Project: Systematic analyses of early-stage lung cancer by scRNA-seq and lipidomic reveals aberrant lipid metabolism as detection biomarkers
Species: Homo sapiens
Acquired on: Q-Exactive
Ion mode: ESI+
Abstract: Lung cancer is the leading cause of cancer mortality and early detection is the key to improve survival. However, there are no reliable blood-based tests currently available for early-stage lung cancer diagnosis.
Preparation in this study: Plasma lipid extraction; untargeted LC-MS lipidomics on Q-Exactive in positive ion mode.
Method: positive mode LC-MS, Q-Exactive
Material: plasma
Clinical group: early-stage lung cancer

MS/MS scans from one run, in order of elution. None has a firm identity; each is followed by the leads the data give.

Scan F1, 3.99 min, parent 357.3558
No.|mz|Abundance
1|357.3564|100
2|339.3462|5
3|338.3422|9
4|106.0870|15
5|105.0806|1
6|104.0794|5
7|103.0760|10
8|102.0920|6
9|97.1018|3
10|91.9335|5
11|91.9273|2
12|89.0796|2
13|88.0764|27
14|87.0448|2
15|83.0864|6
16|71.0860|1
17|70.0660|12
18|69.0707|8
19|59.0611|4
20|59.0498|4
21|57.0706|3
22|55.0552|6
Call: Losses from the precursor: H2O to 339.3462. Small ions: 106.0870 C4H12NO2+, 97.1018 C7H13+, 88.0764 C4H10NO+, 87.0448 C4H7O2+, 83.0864 C6H11+, 70.0660 C4H8N+, 69.0707 C5H9+, 59.0611 C2H7N2+, 59.0498 C3H7O+, 57.0706 C4H9+, 55.0552 C4H7+. Commonly read as 70.0660 (proline immonium), though other structures fit.

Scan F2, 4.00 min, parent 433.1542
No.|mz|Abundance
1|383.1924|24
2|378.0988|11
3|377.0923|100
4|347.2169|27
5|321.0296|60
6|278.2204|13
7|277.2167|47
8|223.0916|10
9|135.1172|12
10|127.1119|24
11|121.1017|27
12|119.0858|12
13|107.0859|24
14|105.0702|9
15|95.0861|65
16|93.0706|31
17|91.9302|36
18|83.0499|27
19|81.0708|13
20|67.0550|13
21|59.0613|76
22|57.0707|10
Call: Losses from the precursor: C4H8 to 377.0923. Small ions: 135.1172 C10H15+, 121.1017 C9H13+, 119.0858 C9H11+, 107.0859 C8H11+, 105.0702 C8H9+, 95.0861 C7H11+, 93.0706 C7H9+, 81.0708 C6H9+, 67.0550 C5H7+, 59.0613 C2H7N2+, 57.0707 C4H9+. Tentative formulas, best first: C28H21N2O3+ (score 0.10, explains 72%).

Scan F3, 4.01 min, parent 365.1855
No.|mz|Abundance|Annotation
1|365.1862|100|C22H25N2O3+ precursor
2|279.0940|2|
3|225.1257|2|C11H17N2O3+
4|91.9335|3|
5|91.9287|2|
6|89.0602|2|
7|88.1129|30|C5H14N+
8|73.0293|2|C3H5O2+
9|67.0552|2|C5H7+
10|66.0331|2|C4H4N+
11|59.0612|2|C2H7N2+
Call: Tentative composition C22H25N2O3+. A better scan would help confirm this.

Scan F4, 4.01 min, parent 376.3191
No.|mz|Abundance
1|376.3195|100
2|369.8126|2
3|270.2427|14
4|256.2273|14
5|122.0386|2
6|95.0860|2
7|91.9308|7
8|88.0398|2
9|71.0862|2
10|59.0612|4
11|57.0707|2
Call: Small ions: 95.0860 C7H11+, 88.0398 C3H6NO2+, 71.0862 C5H11+, 59.0612 C2H7N2+, 57.0707 C4H9+.

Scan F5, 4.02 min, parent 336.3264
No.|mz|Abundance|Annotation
1|336.3263|73|C22H42NO+ precursor
2|320.3030|11|
3|319.2991|73|
4|301.2902|22|C22H37+
5|135.1170|22|C10H15+
6|133.1018|12|C10H13+
7|123.1171|25|C9H15+
8|121.1014|23|C9H13+
9|119.0861|11|C9H11+
10|109.1019|51|C8H13+
11|100.0762|12|C5H10NO+
12|97.1020|36|C7H13+
13|95.0863|98|C7H11+
14|93.0705|20|C7H9+
15|91.9290|25|
16|83.0865|69|C6H11+
17|81.0707|100|C6H9+
18|69.0709|68|C5H9+
19|67.0551|41|C5H7+
20|59.0614|66|
21|57.0707|22|C4H9+
22|55.0551|12|C4H7+
Call: Tentatively the lipid FA 22:2 amide (C22H41NO, [M+H]+).

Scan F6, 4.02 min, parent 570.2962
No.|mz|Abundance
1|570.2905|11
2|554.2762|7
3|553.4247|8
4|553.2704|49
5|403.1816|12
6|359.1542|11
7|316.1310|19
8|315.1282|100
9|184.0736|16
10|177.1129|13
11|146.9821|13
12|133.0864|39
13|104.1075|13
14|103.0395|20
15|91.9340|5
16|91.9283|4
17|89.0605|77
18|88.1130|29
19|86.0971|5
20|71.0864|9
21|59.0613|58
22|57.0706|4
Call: Losses from the precursor: NH3 to 553.2704. Small ions: 104.1075 C5H14NO+, 103.0395 C4H7O3+, 89.0605 C4H9O2+, 88.1130 C5H14N+, 86.0971 C5H12N+, 71.0864 C5H11+, 59.0613 C2H7N2+. Commonly read as 89.0605 (polyethylene glycol unit), though other structures fit. Tentative formulas, best first: C26H44N5O7S+ (score 0.09, explains 88%).

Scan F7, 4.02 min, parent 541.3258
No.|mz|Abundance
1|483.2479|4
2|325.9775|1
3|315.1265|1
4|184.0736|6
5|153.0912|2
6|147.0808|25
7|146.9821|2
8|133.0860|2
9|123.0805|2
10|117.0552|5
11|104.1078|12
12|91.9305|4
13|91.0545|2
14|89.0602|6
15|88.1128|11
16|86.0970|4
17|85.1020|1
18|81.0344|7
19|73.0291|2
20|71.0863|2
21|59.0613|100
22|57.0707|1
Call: Tentative composition C27H51NaO7P+. Another ion of the same compound would help confirm this. Much of the strong signal is not assigned to this ion.

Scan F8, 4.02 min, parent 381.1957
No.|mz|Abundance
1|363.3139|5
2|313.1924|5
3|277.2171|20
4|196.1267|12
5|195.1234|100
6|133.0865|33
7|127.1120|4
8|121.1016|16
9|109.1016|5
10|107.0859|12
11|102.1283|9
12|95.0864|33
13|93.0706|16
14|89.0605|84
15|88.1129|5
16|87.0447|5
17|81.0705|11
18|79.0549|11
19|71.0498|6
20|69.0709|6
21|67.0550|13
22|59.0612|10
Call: Small ions: 121.1016 C9H13+, 109.1016 C8H13+, 107.0859 C8H11+, 102.1283 C6H16N+, 95.0864 C7H11+, 93.0706 C7H9+, 89.0605 C4H9O2+, 87.0447 C4H7O2+, 81.0705 C6H9+, 79.0549 C6H7+, 69.0709 C5H9+, 67.0550 C5H7+, 59.0612 C2H7N2+. Commonly read as 89.0605 (polyethylene glycol unit), though other structures fit.

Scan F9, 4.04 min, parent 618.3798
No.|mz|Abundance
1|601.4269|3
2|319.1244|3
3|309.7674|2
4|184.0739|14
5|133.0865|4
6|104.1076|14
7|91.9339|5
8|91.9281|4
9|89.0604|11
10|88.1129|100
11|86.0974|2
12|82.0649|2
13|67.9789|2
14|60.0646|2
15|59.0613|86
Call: Small ions: 104.1076 C5H14NO+, 89.0604 C4H9O2+, 88.1129 C5H14N+, 59.0613 C2H7N2+.

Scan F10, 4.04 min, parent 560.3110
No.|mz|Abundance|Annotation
1|560.3115|47|C26H52KNO7P+ precursor
2|543.2180|20|
3|510.3890|3|
4|501.2390|15|C23H43KO7P+
5|487.1576|7|
6|457.4172|4|
7|431.0935|26|
8|375.0337|6|
9|337.7021|3|
10|318.9693|19|
11|229.7407|4|
12|176.8513|4|
13|148.0841|4|
14|147.0808|27|C10H11O+
15|123.0816|3|
16|104.1077|100|C5H14NO+
17|91.9352|11|
18|91.9287|25|
19|89.0603|4|
20|86.0972|25|C5H12N+
21|59.0613|43|
22|57.0707|4|
Call: Ion C26H52KNO7P+, likely [M+K]+ of C26H52NO7P; structure open.

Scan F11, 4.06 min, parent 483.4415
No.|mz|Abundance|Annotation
1|319.1907|35|
2|297.2432|32|C18H33O3+
3|283.1764|24|
4|147.0810|63|C10H11O+
5|147.0655|40|C6H11O4+
6|133.1017|34|C10H13+
7|129.0550|41|C6H9O3+
8|111.0447|52|C6H7O2+
9|102.1282|26|
10|101.0606|54|C5H9O2+
11|91.9341|15|
12|91.9286|14|
13|89.0604|38|
14|88.1128|14|
15|85.1022|80|C6H13+
16|85.0652|8|C5H9O+
17|83.0501|9|C5H7O+
18|81.0706|12|C6H9+
19|71.0864|95|C5H11+
20|69.0706|12|C5H9+
21|59.0614|73|
22|57.0709|100|C4H9+
Call: Ion C30H59O4+, likely [M+H]+ of C30H58O4; structure open.
Chance of each structure for C30H58O4 [M+H]+: bis(10-methylundecyl) hexanedioate, CC(C)CCCCCCCCCOC(=O)CCCCC(=O)OCCCCCCCCCC(C)C, p=0.07; didodecyl hexanedioate, CCCCCCCCCCCCOC(=O)CCCCC(=O)OCCCCCCCCCCCC, p=0.04; something else, p=0.89

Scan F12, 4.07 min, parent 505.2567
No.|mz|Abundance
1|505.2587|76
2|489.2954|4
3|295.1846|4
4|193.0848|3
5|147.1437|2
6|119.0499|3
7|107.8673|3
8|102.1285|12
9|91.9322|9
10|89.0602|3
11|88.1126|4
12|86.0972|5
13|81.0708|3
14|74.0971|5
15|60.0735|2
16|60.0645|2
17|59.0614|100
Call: Small ions: 102.1285 C6H16N+, 86.0972 C5H12N+, 74.0971 C4H12N+, 59.0614 C2H7N2+.

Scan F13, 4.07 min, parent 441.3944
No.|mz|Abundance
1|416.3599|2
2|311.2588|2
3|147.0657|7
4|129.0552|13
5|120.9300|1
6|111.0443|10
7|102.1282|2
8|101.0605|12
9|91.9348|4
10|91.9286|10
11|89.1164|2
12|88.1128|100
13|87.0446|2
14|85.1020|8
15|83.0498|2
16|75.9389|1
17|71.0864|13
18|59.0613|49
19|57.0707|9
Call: Tentative composition C27H53O4+. A better scan would help confirm this. Much of the strong signal is not assigned to this ion.

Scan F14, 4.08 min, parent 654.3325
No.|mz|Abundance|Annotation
1|638.3099|27|
2|637.3069|100|C33H51O8P2+
3|582.2476|16|
4|581.2443|72|C29H43O8P2+
5|526.1856|9|
6|525.1816|42|C25H35O8P2+
7|469.1189|10|C21H27O8P2+
8|413.0554|3|
9|393.0870|23|C15H23O8P2+
10|338.0284|3|
11|337.0243|51|
12|239.0471|8|
13|227.0470|4|
14|175.0163|3|
15|163.0157|4|
16|159.0808|3|
17|151.0161|2|
18|147.1172|21|C11H15+
19|141.0702|4|
20|91.0550|3|
21|83.0499|20|C5H7O+
22|57.0709|15|C4H9+
Call: Tentatively CC(C)(C)c1ccc(OP2(=O)OCC3(CO2)COP(=O)(Oc2ccc(C(C)(C)C)cc2C(C)(C)C)OC3)c(C(C)(C)C)c1 (C33H50O8P2, [M+NH4]+).
Chance of each structure for C33H50O8P2 [M+NH4]+: CC(C)(C)c1ccc(OP2(=O)OCC3(CO2)COP(=O)(Oc2ccc(C(C)(C)C)cc2C(C)(C)C)OC3)c(C(C)(C)C)c1, p=0.64; something else, p=0.36

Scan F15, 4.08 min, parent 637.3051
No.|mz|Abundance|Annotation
1|637.3074|95|C33H51O8P2+ precursor
2|582.2482|21|
3|581.2443|100|C29H43O8P2+
4|526.1858|11|
5|525.1818|59|C25H35O8P2+
6|469.1190|19|C21H27O8P2+
7|394.0917|4|
8|393.0874|37|C15H23O8P2+
9|338.0269|7|
10|337.0244|81|
11|239.0473|15|
12|227.0474|6|C10H12O4P+
13|175.0161|7|C6H8O4P+
14|169.0770|4|
15|163.0159|4|C5H8O4P+
16|159.0811|6|C11H11O+
17|151.0161|4|
18|147.1173|36|C11H15+
19|141.0701|8|C11H9+
20|91.0551|7|C7H7+
21|83.0500|42|C5H7O+
22|57.0709|34|C4H9+
Call: Tentative composition C33H51O8P2+.

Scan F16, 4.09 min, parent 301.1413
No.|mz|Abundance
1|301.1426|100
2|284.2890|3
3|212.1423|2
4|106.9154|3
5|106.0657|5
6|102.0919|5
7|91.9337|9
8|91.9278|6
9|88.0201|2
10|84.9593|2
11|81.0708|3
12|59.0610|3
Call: Small ions: 106.0657 C7H8N+, 81.0708 C6H9+, 59.0610 C2H7N2+.

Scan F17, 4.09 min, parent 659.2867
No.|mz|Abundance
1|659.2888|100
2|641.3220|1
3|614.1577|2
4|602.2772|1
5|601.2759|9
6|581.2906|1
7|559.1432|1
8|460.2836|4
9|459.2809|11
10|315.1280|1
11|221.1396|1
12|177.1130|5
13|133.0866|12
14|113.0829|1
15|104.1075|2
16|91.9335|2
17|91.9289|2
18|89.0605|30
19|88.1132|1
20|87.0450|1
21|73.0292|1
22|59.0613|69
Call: Tentative composition C33H50NaO8P2+. Another ion of the same compound would help confirm this.

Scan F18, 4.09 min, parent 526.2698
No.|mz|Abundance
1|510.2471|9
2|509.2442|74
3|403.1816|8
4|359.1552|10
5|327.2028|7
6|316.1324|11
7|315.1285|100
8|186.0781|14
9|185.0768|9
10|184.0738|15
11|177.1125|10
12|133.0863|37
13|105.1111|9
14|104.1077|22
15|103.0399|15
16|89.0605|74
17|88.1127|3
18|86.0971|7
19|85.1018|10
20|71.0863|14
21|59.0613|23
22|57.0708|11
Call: Losses from the precursor: NH3 to 509.2442. Small ions: 104.1077 C5H14NO+, 103.0399 C4H7O3+, 89.0605 C4H9O2+, 86.0971 C5H12N+, 85.1018 C6H13+, 71.0863 C5H11+, 59.0613 C2H7N2+, 57.0708 C4H9+. Commonly read as 104.1077 (choline), 89.0605 (polyethylene glycol unit), though other structures fit.

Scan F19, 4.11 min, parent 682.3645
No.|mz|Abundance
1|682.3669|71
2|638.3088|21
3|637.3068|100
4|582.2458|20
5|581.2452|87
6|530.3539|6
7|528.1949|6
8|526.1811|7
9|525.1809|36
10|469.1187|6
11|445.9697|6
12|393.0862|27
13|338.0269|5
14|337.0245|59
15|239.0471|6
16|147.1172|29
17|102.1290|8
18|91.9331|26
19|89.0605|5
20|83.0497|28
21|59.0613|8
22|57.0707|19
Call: Losses from the precursor: C2H7N to 637.3068. Small ions: 102.1290 C6H16N+, 89.0605 C4H9O2+, 59.0613 C2H7N2+, 57.0707 C4H9+.

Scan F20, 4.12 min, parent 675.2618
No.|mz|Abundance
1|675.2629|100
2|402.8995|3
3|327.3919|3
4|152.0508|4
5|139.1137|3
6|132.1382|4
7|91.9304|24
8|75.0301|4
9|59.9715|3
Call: Tentative composition C33H50KO8P2+. Another ion of the same compound would help confirm this.

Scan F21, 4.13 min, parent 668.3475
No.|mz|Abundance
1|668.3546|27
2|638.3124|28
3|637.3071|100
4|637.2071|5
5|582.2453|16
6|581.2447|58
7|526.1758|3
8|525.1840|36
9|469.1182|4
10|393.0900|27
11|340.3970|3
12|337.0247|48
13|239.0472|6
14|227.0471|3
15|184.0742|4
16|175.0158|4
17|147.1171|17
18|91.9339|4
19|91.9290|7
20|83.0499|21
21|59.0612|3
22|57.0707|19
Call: Losses from the precursor: CH5N to 637.3071. Small ions: 57.0707 C4H9+.

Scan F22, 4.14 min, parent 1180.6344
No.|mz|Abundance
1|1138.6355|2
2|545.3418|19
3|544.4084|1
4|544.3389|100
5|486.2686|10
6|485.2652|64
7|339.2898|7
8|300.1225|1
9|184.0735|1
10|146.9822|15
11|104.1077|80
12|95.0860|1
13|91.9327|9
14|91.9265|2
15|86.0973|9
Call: Small ions: 104.1077 C5H14NO+, 86.0973 C5H12N+. Commonly read as 104.1077 (choline), though other structures fit.
